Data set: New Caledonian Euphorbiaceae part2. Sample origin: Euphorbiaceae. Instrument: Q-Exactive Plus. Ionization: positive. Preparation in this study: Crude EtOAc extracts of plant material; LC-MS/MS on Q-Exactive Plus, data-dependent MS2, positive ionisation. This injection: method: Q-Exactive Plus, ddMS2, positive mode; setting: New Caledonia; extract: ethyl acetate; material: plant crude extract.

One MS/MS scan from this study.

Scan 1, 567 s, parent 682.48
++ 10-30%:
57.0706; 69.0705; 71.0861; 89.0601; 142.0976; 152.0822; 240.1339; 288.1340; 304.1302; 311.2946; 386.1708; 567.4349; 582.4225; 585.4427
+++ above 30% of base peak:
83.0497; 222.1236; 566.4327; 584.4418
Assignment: Small ions: 152.0822 C7H10N3O+, 142.0976 C6H12N3O+, 89.0601 C4H9O2+, 83.0497 C5H7O+, 71.0861 C5H11+, 69.0705 C5H9+, 57.0706 C4H9+. Commonly read as 89.0601 (polyethylene glycol unit), though other structures fit.
